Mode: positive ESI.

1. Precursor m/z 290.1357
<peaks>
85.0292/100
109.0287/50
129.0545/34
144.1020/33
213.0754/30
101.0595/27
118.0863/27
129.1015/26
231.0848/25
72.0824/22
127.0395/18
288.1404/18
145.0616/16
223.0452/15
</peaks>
C11H20N3O6+; most likely C11H19N3O6 as [M+H]+. No structure assigned. This scan alone may not settle the call. Confidence 0.93. RT 28 s.
Peak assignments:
- 72.0824 = C4H10N+
- 85.0292 = C4H5O2+
- 101.0595 = C5H9O2+ (C6H11N3O4 lost)
- 109.0287 = C6H5O2+ (C5H15N3O4 lost)
- 118.0863 = C5H12NO2+ (C6H8N2O4 lost)
- 127.0395 = C6H7O3+ (C5H13N3O3 lost)
- 129.0545 = C6H9O3+ (C5H11N3O3 lost)
- 129.1015 = C6H13N2O+ (C5H7NO5 lost)
- 144.1020 = C7H14NO2+ (C4H6N2O4 lost)
- 145.0616 = C5H9N2O3+ (C6H11NO3 lost)
- 213.0754 = C10H13O5+ (CH7N3O lost)
- 231.0848 = C10H15O6+ (CH5N3 lost)

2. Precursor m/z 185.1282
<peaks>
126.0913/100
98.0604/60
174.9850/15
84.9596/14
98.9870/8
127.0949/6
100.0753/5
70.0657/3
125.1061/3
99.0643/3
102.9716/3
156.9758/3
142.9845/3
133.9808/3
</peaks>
Likely N-[3-(2-oxopyrrolidin-1-yl)propyl]acetamide, CC(=O)NCCCN1CCCC1=O (C9H16N2O2, [M+H]+). Confidence 0.73. RT 37 s.
Candidates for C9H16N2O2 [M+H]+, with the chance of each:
- N-[3-(2-oxopyrrolidin-1-yl)propyl]acetamide, CC(=O)NCCCN1CCCC1=O (73%)
- something else (27%)
Peak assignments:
- 98.0604 = C5H8NO+ (C4H9NO lost)
- 100.0753 = C5H10NO+ (C4H7NO lost)
- 126.0913 = C7H12NO+ (piece *CCCN1CCCC1=O)

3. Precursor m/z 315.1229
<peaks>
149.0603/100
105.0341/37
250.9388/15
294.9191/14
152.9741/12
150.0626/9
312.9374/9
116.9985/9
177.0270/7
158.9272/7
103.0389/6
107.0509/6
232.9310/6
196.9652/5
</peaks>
Likely Diethylene glycol dibenzoate, O=C(OCCOCCOC(=O)c1ccccc1)c1ccccc1 (C18H18O5, [M+H]+). Confidence 0.71. RT 68 s.
Candidates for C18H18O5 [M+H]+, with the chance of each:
- Diethylene glycol dibenzoate, O=C(OCCOCCOC(=O)c1ccccc1)c1ccccc1 (71%)
- something else (29%)
Peak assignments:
- 103.0389 = C4H7O3+
- 105.0341 = C7H5O+ benzoyl
- 107.0509 = C7H7O+ (piece *C(=O)c1ccccc1)
- 149.0603 = C9H9O2+ (piece *CCOC(=O)c1ccccc1)

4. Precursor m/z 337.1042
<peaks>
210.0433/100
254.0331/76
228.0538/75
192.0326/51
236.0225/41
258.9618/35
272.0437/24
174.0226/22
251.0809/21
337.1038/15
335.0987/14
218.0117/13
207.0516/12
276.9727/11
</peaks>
Formula candidates: C15H17N2O7+, score 0.36. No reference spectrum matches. RT 101 s.

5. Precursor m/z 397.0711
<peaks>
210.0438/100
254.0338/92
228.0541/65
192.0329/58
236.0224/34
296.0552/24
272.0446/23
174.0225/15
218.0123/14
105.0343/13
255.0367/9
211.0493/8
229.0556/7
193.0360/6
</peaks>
Formula candidates: C16H17N2O8S+, score 0.16. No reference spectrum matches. RT 83 s.

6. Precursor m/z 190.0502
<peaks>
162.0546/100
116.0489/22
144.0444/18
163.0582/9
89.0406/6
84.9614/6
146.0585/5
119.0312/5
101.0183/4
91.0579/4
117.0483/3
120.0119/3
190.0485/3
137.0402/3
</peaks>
Likely Kynurenic acid, O=C(O)c1cc(=O)c2ccccc2[nH]1 (C10H7NO3, [M+H]+). Confidence 0.78. RT 68 s.
Candidates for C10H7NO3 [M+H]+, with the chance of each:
- Kynurenic acid, O=C(O)c1cc(=O)c2ccccc2[nH]1 (78%)
- 8-hydroxy-2-quinolinecarboxylic acid, O=C(O)c1ccc2cccc(O)c2n1 (5%)
- something else (17%)
Peak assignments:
- 89.0406 = C7H5+ (C3H3NO3 lost)
- 116.0489 = C8H6N+ (C2H2O3 lost)
- 144.0444 = C9H6NO+ (CH2O2 lost)
- 146.0585 = C9H8NO+ (CO2 lost)
- 162.0546 = C9H8NO2+ (CO lost)
- 190.0485 = precursor

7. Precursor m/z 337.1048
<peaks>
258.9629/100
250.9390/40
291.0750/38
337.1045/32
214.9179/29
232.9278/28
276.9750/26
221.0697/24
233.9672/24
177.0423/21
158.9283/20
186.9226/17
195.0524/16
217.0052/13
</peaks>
Best ion formula, uncertain: C18H18NaO5+. Another ion of the same compound would help confirm this. Much of the strong signal is not assigned to this ion. RT 65 s.

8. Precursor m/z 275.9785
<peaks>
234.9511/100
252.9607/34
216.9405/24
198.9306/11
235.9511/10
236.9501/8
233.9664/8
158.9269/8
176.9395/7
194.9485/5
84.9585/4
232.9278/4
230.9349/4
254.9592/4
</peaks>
Likely inorganic or metal-containing ion. Confidence 0.80. RT 11 s.

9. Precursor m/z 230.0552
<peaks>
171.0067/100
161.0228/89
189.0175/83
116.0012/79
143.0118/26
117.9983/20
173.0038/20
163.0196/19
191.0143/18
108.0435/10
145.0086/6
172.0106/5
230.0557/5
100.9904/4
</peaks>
[M+H]+ of C6H8ClN7O; best candidate, uncertain: Amiloride, NC(N)=NC(=O)c1nc(Cl)c(N)nc1N. Confidence 0.53. RT 48 s.
Candidates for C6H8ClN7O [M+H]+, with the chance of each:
- Amiloride, NC(N)=NC(=O)c1nc(Cl)c(N)nc1N (53%)
- N=NCNC(=O)c1nc(Cl)c(N)nc1N (7%)
- something else (40%)
Peak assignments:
- 116.0012 = C3H3ClN3+ (C3H6N4O lost)
- 143.0118 = C4H4ClN4+ (C2H5N3O lost)
- 161.0228 = C4H6ClN4O+ (C2H3N3 lost)
- 171.0067 = C5H4ClN4O+ (CH5N3 lost)
- 230.0557 = precursor

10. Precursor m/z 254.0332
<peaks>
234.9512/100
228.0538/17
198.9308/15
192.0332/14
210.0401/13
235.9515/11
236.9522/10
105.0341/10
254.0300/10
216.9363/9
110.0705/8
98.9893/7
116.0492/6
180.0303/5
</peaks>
Likely inorganic or metal-containing ion. Confidence 0.80. RT 84 s.

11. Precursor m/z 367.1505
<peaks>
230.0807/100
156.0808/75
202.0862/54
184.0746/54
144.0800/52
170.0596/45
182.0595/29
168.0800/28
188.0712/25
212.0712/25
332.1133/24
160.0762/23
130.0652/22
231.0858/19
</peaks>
Losses from the precursor: H2O + NH3 to 332.1133. Formula candidates: C17H23N2O7+, score 0.57; C18H27N2O2S2+, score 0.14. Assuming C17H23N2O7+: fragment formulas: 332.1133 C17H18NO6+, 230.0807 C13H12NO3+, 202.0862 C12H12NO2+, 188.0712 C11H10NO2+, 184.0746 C12H10NO+, 182.0595 C12H8NO+, 170.0596 C11H8NO+, 168.0800 C12H10N+, 160.0762 C10H10NO+, 156.0808 C11H10N+, 144.0800 C10H10N+, 130.0652 C9H8N+. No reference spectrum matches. RT 30 s.

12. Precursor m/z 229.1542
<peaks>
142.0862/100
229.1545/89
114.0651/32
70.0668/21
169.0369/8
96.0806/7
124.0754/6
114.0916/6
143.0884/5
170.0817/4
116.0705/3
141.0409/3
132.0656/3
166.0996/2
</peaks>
[M]+ of C11H21N2O3; best candidate, uncertain: Tmap, CC(C(=O)N1CCCC1C(=O)[O-])[N+](C)(C)C. This scan alone may not settle the call. Confidence 0.58. RT 19 s.
Candidates, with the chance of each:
- Tmap, CC(C(=O)N1CCCC1C(=O)[O-])[N+](C)(C)C as [M]+ (58%)
- C[N+](C)(C)CCC(=O)N1CCCC1C(=O)O as [M]+ (in silico) (3%)
- something else (39%)
Peak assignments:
- 70.0668 = C4H8N+ (C7H13NO3 lost)
- 96.0806 = C6H10N+ (C5H11NO3 lost)
- 114.0916 = C6H12NO+ (C5H9NO2 lost)
- 124.0754 = C7H10NO+ (C4H11NO2 lost)
- 142.0862 = C7H12NO2+ (C4H9NO lost)
- 170.0817 = C8H12NO3+ (C3H9N lost)
- 229.1545 = precursor

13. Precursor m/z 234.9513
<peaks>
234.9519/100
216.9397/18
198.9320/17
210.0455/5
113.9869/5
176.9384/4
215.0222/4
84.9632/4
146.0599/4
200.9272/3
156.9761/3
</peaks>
Likely inorganic or metal-containing ion. Confidence 0.80. RT 78 s.

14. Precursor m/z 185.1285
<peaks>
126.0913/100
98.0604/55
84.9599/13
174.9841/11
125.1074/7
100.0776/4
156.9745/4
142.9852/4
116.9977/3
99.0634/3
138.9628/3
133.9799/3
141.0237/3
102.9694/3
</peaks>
Likely N-[3-(2-oxopyrrolidin-1-yl)propyl]acetamide, CC(=O)NCCCN1CCCC1=O (C9H16N2O2, [M+H]+). Confidence 0.73. RT 36 s.
Candidates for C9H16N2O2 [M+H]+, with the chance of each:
- N-[3-(2-oxopyrrolidin-1-yl)propyl]acetamide, CC(=O)NCCCN1CCCC1=O (73%)
- something else (27%)
Peak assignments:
- 98.0604 = C5H8NO+ (C4H9NO lost)
- 100.0776 = C5H10NO+ (C4H7NO lost)
- 125.1074 = C7H13N2+ (C2H4O2 lost)
- 126.0913 = C7H12NO+ (piece *CCCN1CCCC1=O)

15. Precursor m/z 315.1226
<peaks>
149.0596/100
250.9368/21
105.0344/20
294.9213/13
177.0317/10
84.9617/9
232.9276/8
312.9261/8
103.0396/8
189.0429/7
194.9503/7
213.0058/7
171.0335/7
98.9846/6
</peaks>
[M+H]+ of C18H18O5; best candidate, uncertain: Diethylene glycol dibenzoate, O=C(OCCOCCOC(=O)c1ccccc1)c1ccccc1. This scan alone may not settle the call. Confidence 0.64. RT 70 s.
Candidates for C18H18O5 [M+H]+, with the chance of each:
- Diethylene glycol dibenzoate, O=C(OCCOCCOC(=O)c1ccccc1)c1ccccc1 (64%)
- something else (36%)
Peak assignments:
- 103.0396 = C4H7O3+
- 105.0344 = C7H5O+
- 149.0596 = C9H9O2+ (C9H10O3 lost)

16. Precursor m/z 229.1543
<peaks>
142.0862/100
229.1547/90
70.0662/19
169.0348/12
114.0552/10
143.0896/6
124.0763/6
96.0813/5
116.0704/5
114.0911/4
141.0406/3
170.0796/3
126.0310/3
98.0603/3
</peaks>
[M]+ of C11H21N2O3; best candidate, uncertain: Tmap, CC(C(=O)N1CCCC1C(=O)[O-])[N+](C)(C)C. Confidence 0.67. RT 21 s.
Candidates, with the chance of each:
- Tmap, CC(C(=O)N1CCCC1C(=O)[O-])[N+](C)(C)C as [M]+ (67%)
- C[N+](C)(C)CCC(=O)N1CCCC1C(=O)O as [M]+ (in silico) (3%)
- something else (30%)
Peak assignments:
- 70.0662 = C4H8N+ (C7H13NO3 lost)
- 96.0813 = C6H10N+ (C5H11NO3 lost)
- 114.0552 = C5H8NO2+ (C6H13NO lost)
- 114.0911 = C6H12NO+ (C5H9NO2 lost)
- 116.0704 = C5H10NO2+ (C6H11NO lost)
- 124.0763 = C7H10NO+ (C4H11NO2 lost)
- 142.0862 = C7H12NO2+ (C4H9NO lost)
- 229.1547 = precursor

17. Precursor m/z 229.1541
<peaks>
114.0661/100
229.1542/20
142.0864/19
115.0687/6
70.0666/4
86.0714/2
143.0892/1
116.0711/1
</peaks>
Best ion formula, uncertain: C11H21N2O3+. This scan alone may not settle the call. Confidence 0.72. RT 18 s.
Peak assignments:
- 142.0864 = C7H12NO2+ (C4H9NO lost)
- 229.1542 = precursor

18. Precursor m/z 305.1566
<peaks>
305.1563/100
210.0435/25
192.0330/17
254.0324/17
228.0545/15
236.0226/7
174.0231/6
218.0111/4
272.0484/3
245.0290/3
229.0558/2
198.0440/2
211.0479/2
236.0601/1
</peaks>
Composition C12H26NaO7+; not identified further. Another ion of the same compound would help confirm this. RT 98 s.

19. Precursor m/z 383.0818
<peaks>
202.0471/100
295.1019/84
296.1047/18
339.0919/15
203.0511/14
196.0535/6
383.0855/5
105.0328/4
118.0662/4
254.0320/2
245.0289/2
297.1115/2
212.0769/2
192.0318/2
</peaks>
Losses from the precursor: CO2 to 339.0919. Formula candidates: C18H15N4O4S+, score 0.12. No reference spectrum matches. RT 88 s.

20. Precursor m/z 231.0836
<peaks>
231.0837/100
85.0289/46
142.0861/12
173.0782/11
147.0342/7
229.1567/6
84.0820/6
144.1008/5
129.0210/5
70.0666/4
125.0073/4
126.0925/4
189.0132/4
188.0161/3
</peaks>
By mass alone: 84.0820 C5H10N+, 70.0666 C4H8N+. No formula scored well. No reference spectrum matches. RT 30 s.

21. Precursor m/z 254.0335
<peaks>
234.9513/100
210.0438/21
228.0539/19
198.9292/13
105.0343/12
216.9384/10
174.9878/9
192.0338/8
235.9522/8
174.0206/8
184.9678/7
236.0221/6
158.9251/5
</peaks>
Likely inorganic or metal-containing ion. Confidence 0.80. RT 83 s.

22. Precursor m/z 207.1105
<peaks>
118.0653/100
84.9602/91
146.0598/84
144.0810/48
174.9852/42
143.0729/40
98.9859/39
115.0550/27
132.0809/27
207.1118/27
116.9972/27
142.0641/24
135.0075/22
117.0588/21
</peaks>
Best ion formula, uncertain: C9H16N2NaO2+. Another ion of the same compound would help confirm this. Much of the strong signal is not assigned to this ion. RT 49 s.

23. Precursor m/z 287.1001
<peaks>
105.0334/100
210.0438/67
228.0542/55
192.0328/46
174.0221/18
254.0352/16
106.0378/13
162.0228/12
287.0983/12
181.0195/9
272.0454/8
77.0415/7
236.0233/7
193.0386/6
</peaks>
Phenylacetylglutamine, NC(=O)CCC(NC(=O)Cc1ccccc1)C(=O)O; C13H16N2O4, [M+Na]+. No standard was run. Much of the strong signal is not assigned to this ion. RT 94 s.

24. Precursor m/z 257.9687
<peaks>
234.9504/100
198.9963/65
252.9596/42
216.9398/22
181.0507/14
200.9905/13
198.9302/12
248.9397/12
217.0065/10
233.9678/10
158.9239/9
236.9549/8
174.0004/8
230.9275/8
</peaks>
Likely inorganic or metal-containing ion. Confidence 0.80. RT 75 s.

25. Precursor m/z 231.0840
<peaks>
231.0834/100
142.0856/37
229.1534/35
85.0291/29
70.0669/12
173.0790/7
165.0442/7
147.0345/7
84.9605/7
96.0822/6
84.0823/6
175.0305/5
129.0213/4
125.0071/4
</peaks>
By mass alone: 96.0822 C6H10N+, 84.0823 C5H10N+, 70.0669 C4H8N+. No formula scored well. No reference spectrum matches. RT 29 s.

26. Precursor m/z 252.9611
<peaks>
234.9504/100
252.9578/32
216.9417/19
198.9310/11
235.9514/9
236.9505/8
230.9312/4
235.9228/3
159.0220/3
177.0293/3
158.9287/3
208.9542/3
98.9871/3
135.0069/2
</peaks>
Likely inorganic or metal-containing ion. Confidence 0.80. RT 7 s.

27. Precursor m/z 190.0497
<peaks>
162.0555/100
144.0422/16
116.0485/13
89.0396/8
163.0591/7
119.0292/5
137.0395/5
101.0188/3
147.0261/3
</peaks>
Likely Kynurenic acid, O=C(O)c1cc(=O)c2ccccc2[nH]1 (C10H7NO3, [M+H]+). Class: Quinolines and derivatives. Confidence 0.78. RT 67 s.
Candidates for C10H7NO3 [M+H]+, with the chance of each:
- Kynurenic acid, O=C(O)c1cc(=O)c2ccccc2[nH]1 (78%)
- 8-hydroxy-2-quinolinecarboxylic acid, O=C(O)c1ccc2cccc(O)c2n1 (5%)
- something else (17%)
Peak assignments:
- 89.0396 = C7H5+ (C3H3NO3 lost)
- 116.0485 = C8H6N+ (C2H2O3 lost)
- 162.0555 = C9H8NO2+ (CO lost)

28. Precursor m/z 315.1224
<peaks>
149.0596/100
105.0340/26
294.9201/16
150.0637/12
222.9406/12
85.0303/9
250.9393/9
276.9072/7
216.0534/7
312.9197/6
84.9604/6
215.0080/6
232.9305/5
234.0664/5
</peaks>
[M+H]+ of C18H18O5; best candidate, uncertain: Diethylene glycol dibenzoate, O=C(OCCOCCOC(=O)c1ccccc1)c1ccccc1. This scan alone may not settle the call. Confidence 0.66. RT 67 s.
Candidates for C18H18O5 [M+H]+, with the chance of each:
- Diethylene glycol dibenzoate, O=C(OCCOCCOC(=O)c1ccccc1)c1ccccc1 (66%)
- 2-[2-(2-benzoyloxyethoxy)ethyl]benzoic acid, O=C(OCCOCCc1ccccc1C(=O)O)c1ccccc1 (3%)
- something else (31%)
Peak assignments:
- 85.0303 = C4H5O2+
- 105.0340 = C7H5O+
- 149.0596 = C9H9O2+ (C9H10O3 lost)

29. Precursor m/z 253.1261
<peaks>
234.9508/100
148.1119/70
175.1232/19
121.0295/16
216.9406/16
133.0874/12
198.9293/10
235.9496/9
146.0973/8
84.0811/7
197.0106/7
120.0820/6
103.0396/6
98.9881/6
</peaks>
By mass alone: 84.0811 C5H10N+. No formula scored well. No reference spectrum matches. RT 41 s.

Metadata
Sample origin: Homo sapiens
Mass spectrometer: impact
Method: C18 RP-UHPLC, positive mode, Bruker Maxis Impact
Material: Urine
Clinical group: type 1 diabetes
Study: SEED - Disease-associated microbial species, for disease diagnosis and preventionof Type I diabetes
Tags: SEED Grants, GNPS, Metabolomics, Type 1 Diabetes
MassIVE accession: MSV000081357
